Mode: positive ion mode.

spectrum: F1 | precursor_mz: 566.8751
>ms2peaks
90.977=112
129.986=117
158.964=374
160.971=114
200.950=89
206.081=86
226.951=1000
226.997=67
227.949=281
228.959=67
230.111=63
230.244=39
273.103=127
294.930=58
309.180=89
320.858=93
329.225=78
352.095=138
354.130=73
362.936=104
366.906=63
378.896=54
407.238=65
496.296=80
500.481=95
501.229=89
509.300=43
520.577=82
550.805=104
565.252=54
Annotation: Reads as inorganic or metal-containing ion. A better scan would help confirm this. Confidence 0.78. RT = 541 s

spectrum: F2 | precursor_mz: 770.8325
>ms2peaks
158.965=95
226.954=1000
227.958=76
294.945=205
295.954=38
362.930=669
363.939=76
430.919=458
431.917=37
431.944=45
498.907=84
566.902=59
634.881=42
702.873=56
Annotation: Reads as salt cluster ion (C8H13O23S2Na10+). Confidence 0.84. RT = 743 s

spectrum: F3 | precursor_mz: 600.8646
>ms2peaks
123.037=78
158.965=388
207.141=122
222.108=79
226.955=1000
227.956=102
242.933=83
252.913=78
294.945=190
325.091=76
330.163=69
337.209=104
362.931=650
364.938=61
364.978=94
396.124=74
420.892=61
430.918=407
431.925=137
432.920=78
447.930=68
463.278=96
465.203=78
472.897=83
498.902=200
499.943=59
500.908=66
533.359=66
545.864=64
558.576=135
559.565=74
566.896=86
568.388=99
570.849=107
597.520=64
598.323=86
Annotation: Reads as inorganic or metal-containing ion. A better scan would help confirm this. Confidence 0.78. RT = 749 s

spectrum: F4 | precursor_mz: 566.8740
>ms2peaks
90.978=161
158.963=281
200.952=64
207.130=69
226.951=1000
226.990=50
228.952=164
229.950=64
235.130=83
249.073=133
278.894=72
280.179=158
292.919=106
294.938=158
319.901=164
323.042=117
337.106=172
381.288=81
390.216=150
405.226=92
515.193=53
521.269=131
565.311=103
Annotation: Reads as inorganic or metal-containing ion. A better scan would help confirm this. Confidence 0.78. RT = 510 s

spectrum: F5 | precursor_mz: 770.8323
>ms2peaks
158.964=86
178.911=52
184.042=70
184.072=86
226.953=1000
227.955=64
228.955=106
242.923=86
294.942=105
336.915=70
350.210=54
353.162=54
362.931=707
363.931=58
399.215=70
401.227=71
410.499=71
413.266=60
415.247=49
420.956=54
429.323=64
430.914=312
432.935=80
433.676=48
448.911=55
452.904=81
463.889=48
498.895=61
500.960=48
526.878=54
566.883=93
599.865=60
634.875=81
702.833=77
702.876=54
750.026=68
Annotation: Reads as salt cluster ion (C8H13O23S2Na10+). Confidence 0.84. RT = 579 s

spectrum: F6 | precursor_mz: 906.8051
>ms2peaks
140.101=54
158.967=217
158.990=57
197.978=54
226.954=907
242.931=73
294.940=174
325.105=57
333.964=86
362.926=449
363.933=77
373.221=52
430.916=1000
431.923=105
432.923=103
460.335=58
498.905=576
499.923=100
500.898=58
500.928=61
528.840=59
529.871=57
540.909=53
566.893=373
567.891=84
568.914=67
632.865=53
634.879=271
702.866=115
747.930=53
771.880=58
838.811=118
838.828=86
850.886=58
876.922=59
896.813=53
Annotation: Reads as salt cluster ion (C10H15O27S2Na12+). Confidence 0.72. RT = 753 s

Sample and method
Organism listed for the study: Scleractinia
Mass spectrometer: maXis
Preparation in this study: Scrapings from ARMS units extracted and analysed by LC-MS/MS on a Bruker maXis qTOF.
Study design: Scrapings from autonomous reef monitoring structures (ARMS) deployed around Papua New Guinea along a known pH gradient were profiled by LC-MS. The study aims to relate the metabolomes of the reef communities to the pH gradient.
Method: maXis qTOF LC-MS
Material: ARMS unit scrapings
Setting: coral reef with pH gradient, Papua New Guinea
Dataset: Papua New Guinea pH gradient ARMS
Repository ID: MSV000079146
